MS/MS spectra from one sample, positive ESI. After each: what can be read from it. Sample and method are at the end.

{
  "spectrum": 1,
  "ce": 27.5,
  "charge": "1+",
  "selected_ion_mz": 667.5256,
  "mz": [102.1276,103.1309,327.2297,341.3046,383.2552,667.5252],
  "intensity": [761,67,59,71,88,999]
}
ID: Best ion formula, uncertain: C41H72NaO5+. Elutes at 1291 s.

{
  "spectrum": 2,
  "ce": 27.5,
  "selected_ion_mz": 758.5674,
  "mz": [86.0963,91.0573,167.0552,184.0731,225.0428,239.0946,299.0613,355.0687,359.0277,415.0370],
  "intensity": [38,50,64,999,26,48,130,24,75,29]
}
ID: Ion C42H81NO8P+, likely [M+H]+ of C42H80NO8P; structure open. Class: Glycerophospholipids. The spectrum may be mixed. Elutes at 1292 s.

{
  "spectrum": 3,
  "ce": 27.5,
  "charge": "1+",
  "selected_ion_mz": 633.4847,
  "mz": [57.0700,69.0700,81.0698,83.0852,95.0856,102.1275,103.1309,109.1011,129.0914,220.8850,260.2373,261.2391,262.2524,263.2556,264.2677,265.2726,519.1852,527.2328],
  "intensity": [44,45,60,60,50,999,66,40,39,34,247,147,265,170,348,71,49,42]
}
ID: Ion formula C37H70KO5+; adduct and structure open. This ion alone may not settle the call. Some main peaks are unassigned, so the spectrum may be mixed. Elutes at 1294 s.

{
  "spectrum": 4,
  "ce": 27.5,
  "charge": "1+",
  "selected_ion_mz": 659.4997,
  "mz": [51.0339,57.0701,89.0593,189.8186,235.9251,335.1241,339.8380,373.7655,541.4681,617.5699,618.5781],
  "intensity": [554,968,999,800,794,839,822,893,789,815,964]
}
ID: Ion formula C39H72KO5+; adduct and structure open. This ion alone may not settle the call. Some main peaks are unassigned, so the spectrum may be mixed. Elutes at 1295 s.

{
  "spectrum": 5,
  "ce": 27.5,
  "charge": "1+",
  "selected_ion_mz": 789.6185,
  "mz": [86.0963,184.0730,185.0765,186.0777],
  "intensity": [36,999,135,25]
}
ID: Lipid PC 36:1 (C44H86NO8P, [M+H]+); chains and positions are not fixed. What was isolated is the M+1 isotope of that ion. Elutes at 1296 s.

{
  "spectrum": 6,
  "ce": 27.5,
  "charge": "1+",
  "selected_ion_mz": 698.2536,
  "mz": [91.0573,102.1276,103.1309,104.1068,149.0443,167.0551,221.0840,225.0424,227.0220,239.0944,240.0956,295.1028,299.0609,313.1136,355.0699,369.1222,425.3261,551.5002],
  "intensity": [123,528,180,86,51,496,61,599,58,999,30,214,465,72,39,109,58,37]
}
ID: Reads as siloxane background ion. Elutes at 1297 s.

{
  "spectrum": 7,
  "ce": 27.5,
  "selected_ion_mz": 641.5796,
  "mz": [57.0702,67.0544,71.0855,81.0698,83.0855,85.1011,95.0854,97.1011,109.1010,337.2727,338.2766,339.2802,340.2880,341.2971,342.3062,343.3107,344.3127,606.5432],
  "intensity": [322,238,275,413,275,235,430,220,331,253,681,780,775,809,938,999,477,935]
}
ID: Mass differences fit H2O + NH3 to 606.5432. Low-mass fragments fit 109.1010 C8H13+, 95.0854 C7H11+, 85.1011 C6H13+, 83.0855 C6H11+, 81.0698 C6H9+, 71.0855 C5H11+, 67.0544 C5H7+, 57.0702 C4H9+. No formula scored well. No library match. Elutes at 1297 s.

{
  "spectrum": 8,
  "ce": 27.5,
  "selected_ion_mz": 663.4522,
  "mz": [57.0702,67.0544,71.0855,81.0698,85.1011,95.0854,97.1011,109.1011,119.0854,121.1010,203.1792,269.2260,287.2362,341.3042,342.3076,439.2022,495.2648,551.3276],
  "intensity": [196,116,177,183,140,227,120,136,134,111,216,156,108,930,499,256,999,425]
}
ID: Best ion formula, uncertain: C42H64O4P+. This scan alone may not settle the call. The spectrum may be mixed. Elutes at 1298 s.
Structure candidates for C42H63O4P [M+H]+, most likely first: Tris(2,4-di-tert-butylphenyl)phosphate, CC(C)(C)c1ccc(OP(=O)(Oc2ccc(C(C)(C)C)cc2C(C)(C)C)Oc2ccc(C(C)(C)C)cc2C(C)(C)C)c(C(C)(C)C)c1, p=16% | other, p=84%

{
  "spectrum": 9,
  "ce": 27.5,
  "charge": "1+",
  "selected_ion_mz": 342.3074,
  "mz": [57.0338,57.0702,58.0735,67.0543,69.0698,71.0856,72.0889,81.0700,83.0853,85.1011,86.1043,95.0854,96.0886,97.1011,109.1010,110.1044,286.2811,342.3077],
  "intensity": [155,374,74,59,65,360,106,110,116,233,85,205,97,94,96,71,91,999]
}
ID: Probably MG 18:0, C21H42O4, as [M+H-H2O]+. What was isolated is the M+1 isotope of that ion. Elutes at 1298 s.

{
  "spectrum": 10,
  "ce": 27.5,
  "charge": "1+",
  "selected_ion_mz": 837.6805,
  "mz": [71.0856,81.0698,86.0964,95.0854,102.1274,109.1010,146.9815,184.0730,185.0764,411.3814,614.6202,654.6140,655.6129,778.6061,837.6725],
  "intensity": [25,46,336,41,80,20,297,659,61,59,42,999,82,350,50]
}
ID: Mass differences fit C3H9N to 778.6061. Peaks explained: 778.6061 C44H86NNaO6P+, 654.6140 C42H81NNaO2+, 146.9815 C2H5NaO4P+, 86.0964 C5H12N+. Probably SM 42:1;O2, C47H95N2O6P, as [M+Na]+. Elutes at 1298 s.

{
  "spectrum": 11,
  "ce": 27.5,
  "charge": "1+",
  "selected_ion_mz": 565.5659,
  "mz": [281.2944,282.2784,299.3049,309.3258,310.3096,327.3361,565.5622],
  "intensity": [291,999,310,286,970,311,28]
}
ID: Likely N-[2-(hexadecanoylamino)ethyl]octadecanamide, CCCCCCCCCCCCCCCCCC(=O)NCCNC(=O)CCCCCCCCCCCCCCC or a close isomer (C36H72N2O2, [M+H]+). Class: Fatty Acyls. Elutes at 1300 s.
Structure candidates for C36H72N2O2 [M+H]+, most likely first: N-[2-(hexadecanoylamino)ethyl]octadecanamide, CCCCCCCCCCCCCCCCCC(=O)NCCNC(=O)CCCCCCCCCCCCCCC, p=73% | other, p=27%

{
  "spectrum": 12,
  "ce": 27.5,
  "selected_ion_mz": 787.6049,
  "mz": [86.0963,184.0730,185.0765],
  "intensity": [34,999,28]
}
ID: Ion formula C44H85NO8P+; adduct and structure open. What was isolated is the M+1 isotope of that ion. The spectrum may be mixed. Elutes at 1301 s.

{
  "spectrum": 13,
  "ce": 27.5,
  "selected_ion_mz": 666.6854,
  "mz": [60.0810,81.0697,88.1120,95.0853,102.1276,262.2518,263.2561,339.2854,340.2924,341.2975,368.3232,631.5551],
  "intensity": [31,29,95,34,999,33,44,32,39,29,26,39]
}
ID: Low-mass fragments fit 102.1276 C6H16N+, 88.1120 C5H14N+. Formula candidates: C42H88N3O2+, score 0.09. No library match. Elutes at 1303 s.

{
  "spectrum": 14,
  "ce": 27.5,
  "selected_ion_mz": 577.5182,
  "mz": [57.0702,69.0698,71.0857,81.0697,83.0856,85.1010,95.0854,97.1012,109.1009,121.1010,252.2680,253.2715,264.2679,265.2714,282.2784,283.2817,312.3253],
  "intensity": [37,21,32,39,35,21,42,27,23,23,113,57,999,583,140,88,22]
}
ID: Best ion formula, uncertain: C37H69O4+. The call may need more than this one scan. Some main peaks are unassigned, so the spectrum may be mixed. The spectrum may be mixed. Elutes at 1304 s.

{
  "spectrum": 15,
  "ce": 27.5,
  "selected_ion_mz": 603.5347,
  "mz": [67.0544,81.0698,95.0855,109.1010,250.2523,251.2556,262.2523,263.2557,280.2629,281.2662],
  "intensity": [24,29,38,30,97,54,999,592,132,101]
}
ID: Ion formula C39H71O4+; adduct and structure open. This scan alone may not settle the call. Some main peaks are unassigned, so the spectrum may be mixed. The spectrum may be mixed. Elutes at 1305 s.

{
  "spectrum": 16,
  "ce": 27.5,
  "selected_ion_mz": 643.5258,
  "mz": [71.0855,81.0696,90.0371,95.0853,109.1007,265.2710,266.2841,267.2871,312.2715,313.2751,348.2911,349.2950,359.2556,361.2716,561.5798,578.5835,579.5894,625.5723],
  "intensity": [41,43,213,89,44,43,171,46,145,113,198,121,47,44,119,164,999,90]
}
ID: Ion formula C39H72NaO5+; adduct and structure open. This ion alone may not settle the call. The spectrum may be mixed. Elutes at 1305 s.

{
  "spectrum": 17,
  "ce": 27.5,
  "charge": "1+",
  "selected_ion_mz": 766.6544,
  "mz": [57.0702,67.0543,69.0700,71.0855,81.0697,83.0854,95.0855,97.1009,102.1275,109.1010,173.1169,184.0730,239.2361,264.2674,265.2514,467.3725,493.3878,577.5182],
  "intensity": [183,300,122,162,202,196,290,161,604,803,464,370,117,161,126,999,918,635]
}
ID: Low-mass fragments fit 173.1169 C9H17O3+, 109.1010 C8H13+, 102.1275 C6H16N+, 95.0855 C7H11+, 83.0854 C6H11+, 81.0697 C6H9+, 67.0543 C5H7+, 57.0702 C4H9+. No formula scored well. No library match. Elutes at 1307 s.

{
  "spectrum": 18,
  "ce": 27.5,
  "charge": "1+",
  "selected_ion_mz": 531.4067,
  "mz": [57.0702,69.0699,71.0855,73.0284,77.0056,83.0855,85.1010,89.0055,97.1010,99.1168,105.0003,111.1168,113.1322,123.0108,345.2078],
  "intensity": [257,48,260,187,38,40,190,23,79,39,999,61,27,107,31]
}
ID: Main product ions: 105.0003 C3H5O2S+, 85.1010 C6H13+, 71.0855 C5H11+, 57.0702 C4H9+. Likely CCCCCCCCCCCCOC(=O)CCSCCC(=O)OCCCCCCC(O)CCCCC or a close isomer (C30H58O5S, [M+H]+). Class: Carboxylic acids and derivatives. Elutes at 1307 s.
Structure candidates for C30H58O5S [M+H]+, most likely first: Didodecyl 3,3'-sulphinylbispropionate, CCCCCCCCCCCCOC(=O)CC[S+]([O-])CCC(=O)OCCCCCCCCCCCC, p=30% | CCCCCCCCCCCCOC(=O)CCSCCC(=O)OCCCCCCC(O)CCCCC, p=5% | CCCCCCCCCCCCOC(=O)CCSCC(O)C(=O)OCCCCCCCCCCCC, p=4% | CC(C)CCCCCCCCCOC(=O)CC[S+]([O-])CCC(=O)OCCCCCCCCCC(C)C (in silico), p=3% | CCCCCCCCCCCCOC(=O)CCSCCC(=O)OCCCCCCCCCCCCO (in silico), p=3% | other, p=55%

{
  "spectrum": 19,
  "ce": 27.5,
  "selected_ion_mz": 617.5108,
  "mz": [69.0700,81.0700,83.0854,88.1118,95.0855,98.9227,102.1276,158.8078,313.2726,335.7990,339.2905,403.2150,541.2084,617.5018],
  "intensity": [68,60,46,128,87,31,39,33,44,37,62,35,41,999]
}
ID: Low-mass fragments fit 102.1276 C6H16N+, 95.0855 C7H11+, 88.1118 C5H14N+, 83.0854 C6H11+, 81.0700 C6H9+, 69.0700 C5H9+. Formula candidates: C34H69N2O7+, score 0.13. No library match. Elutes at 1307 s.

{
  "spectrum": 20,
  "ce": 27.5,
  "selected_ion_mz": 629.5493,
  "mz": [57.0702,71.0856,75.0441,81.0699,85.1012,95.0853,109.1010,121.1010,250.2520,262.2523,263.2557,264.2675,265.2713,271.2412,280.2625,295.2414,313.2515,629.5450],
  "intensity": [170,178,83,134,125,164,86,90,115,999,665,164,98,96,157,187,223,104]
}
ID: Low-mass fragments fit 121.1010 C9H13+, 109.1010 C8H13+, 95.0853 C7H11+, 85.1012 C6H13+, 81.0699 C6H9+, 75.0441 C3H7O2+, 71.0856 C5H11+, 57.0702 C4H9+. No formula scored well. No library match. Elutes at 1308 s.

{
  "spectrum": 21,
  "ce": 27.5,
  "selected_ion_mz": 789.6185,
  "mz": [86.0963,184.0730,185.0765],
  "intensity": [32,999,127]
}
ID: Lipid PC 36:1 (C44H86NO8P, [M+H]+); chains and positions are not fixed. What was isolated is the M+1 isotope of that ion. Elutes at 1308 s.

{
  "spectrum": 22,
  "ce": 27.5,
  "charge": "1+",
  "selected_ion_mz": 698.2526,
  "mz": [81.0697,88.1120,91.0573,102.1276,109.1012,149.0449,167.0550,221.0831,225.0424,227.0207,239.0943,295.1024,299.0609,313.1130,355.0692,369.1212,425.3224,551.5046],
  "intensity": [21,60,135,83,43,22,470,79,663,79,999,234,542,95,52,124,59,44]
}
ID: Reads as siloxane background ion. Elutes at 1308 s.

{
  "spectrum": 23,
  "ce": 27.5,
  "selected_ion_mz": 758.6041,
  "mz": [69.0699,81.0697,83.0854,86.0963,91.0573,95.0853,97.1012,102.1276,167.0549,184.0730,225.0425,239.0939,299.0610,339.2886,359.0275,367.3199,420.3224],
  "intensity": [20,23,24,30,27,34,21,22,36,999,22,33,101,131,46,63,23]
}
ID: Best ion formula, uncertain: C43H85NO7P+. The spectrum may be mixed. Elutes at 1308 s.

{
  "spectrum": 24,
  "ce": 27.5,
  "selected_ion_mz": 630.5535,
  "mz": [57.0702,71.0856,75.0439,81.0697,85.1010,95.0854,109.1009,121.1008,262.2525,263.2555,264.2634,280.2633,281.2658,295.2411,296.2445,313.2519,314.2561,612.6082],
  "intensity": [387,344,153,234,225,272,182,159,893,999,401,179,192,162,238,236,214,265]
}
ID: Low-mass fragments fit 121.1008 C9H13+, 109.1009 C8H13+, 95.0854 C7H11+, 85.1010 C6H13+, 81.0697 C6H9+, 75.0439 C3H7O2+, 71.0856 C5H11+, 57.0702 C4H9+. No formula scored well. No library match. Elutes at 1308 s.

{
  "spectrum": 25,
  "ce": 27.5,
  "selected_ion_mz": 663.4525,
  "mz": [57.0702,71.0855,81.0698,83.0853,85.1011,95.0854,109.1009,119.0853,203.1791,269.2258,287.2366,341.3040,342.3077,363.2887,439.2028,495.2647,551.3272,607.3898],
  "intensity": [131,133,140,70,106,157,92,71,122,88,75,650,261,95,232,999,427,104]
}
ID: Mass differences fit C4H8 to 607.3898. [M+H]+ of C42H63O4P; best candidate, uncertain: Tris(2,4-di-tert-butylphenyl)phosphate, CC(C)(C)c1ccc(OP(=O)(Oc2ccc(C(C)(C)C)cc2C(C)(C)C)Oc2ccc(C(C)(C)C)cc2C(C)(C)C)c(C(C)(C)C)c1. Elutes at 1311 s.
Structure candidates for C42H63O4P [M+H]+, most likely first: Tris(2,4-di-tert-butylphenyl)phosphate, CC(C)(C)c1ccc(OP(=O)(Oc2ccc(C(C)(C)C)cc2C(C)(C)C)Oc2ccc(C(C)(C)C)cc2C(C)(C)C)c(C(C)(C)C)c1, p=55% | tris(3,5-ditert-butylphenyl) phosphate, CC(C)(C)c1cc(OP(=O)(Oc2cc(C(C)(C)C)cc(C(C)(C)C)c2)Oc2cc(C(C)(C)C)cc(C(C)(C)C)c2)cc(C(C)(C)C)c1, p=8% | tris(2,5-ditert-butylphenyl) phosphate, CC(C)(C)c1ccc(C(C)(C)C)c(OP(=O)(Oc2cc(C(C)(C)C)ccc2C(C)(C)C)Oc2cc(C(C)(C)C)ccc2C(C)(C)C)c1, p=5% | tris(3,4-ditert-butylphenyl) phosphate, CC(C)(C)c1ccc(OP(=O)(Oc2ccc(C(C)(C)C)c(C(C)(C)C)c2)Oc2ccc(C(C)(C)C)c(C(C)(C)C)c2)cc1C(C)(C)C, p=4% | other, p=28%

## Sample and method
Mass spectrometer: Thermo Q Exactive Orbitrap
Run type: pooled QC
Method: positive mode
Run details: material: Heart; genotype: CHCHD10 S55L Het; chromatography: Reversed phase; Imtakt Cadenza CD-C18 (150 x 2.1mm, 3um); sample source: Heart
Data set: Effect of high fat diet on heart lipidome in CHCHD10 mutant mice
